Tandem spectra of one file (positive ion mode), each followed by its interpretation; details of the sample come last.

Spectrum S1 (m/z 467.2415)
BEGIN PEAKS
85.029=23 <C4H5O2+>
86.096=22 <C5H12N+>
120.081=46 <C8H10N+>
126.021=52 <C2H8NO3S+>
145.029=36 <C9H5O2+>
153.126=21 <C10H17O+>
177.054=66 <C10H9O3+>
199.131=28
217.142=22 <C11H21O4+>
245.045=20
288.126=36 <C13H22NO4S+ loss of C7H17NO4>
294.216=23
342.226=100 <C18H32NO5+ loss of C2H7NO3S>
467.239=74 <C20H39N2O8S+ precursor>
END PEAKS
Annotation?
C20H39N2O8S+; most likely C20H38N2O8S as [M+H]+. No structure assigned. Retention time: 228 s.
Structure candidates for C20H38N2O8S [M+H]+, most likely first: 23% C[N+](C)(C)CC(CC(=O)[O-])OC(=O)CCCCCCCCCC(=O)NCCS(=O)(=O)O (in silico); 77% something else

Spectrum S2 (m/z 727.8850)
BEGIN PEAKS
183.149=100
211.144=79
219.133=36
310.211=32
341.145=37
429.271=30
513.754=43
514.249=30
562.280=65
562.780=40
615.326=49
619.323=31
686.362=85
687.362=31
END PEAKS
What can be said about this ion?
No confident formula. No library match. Retention time: 234 s.

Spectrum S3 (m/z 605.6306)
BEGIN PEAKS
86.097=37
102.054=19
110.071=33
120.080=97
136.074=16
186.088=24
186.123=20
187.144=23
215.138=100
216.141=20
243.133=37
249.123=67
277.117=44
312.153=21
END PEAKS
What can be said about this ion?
By mass alone: 120.080 C8H10N+, 110.071 C5H8N3+. No confident formula. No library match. Retention time: 241 s.

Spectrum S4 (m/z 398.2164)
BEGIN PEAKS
121.104=3
139.037=6
144.101=8 <C7H14NO2+>
148.005=3
164.069=4
166.085=4
195.101=79 <C11H15O3+>
196.106=11
209.118=8
279.121=100 <C15H19O5+ loss of C5H13NO2>
280.125=16
321.142=4
339.144=10
398.218=23 <C20H32NO7+ precursor>
END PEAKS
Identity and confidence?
Best ion formula, uncertain: C20H32NO7+. Retention time: 286 s.

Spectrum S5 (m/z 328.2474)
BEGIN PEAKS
81.069=10 <C6H9+>
91.053=10 <C7H7+>
93.070=16 <C7H9+>
97.064=9 <C6H9O+>
107.085=10 <C8H11+>
119.085=9 <C9H11+>
121.100=16 <C9H13+>
131.085=10 <C10H11+ loss of C8H23NO4>
133.102=11 <C10H13+ loss of C8H21NO4>
147.116=26 <C11H15+ loss of C7H19NO4>
292.226=100 <C18H30NO2+ loss of 2 H2O>
293.230=24
310.237=97 <C18H32NO3+ loss of H2O>
311.240=11
END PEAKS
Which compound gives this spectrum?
A weak lead: NAE 16:2;O2, C18H33NO4, [M+H]+. Retention time: 334 s.

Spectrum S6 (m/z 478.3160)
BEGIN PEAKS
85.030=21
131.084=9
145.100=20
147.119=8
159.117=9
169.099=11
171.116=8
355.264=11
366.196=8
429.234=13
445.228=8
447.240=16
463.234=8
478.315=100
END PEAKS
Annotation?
Best ion formula, uncertain: C27H44NO6+. Retention time: 335 s.

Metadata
Organism or sample type: Acinonyx jubatus
Mass spectrometer: maXis
Study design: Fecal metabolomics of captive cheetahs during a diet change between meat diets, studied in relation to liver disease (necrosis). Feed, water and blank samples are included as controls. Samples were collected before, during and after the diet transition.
Material: feces
Time: revert
Health: healthy
Method: C18 positive ESI maXis
Study: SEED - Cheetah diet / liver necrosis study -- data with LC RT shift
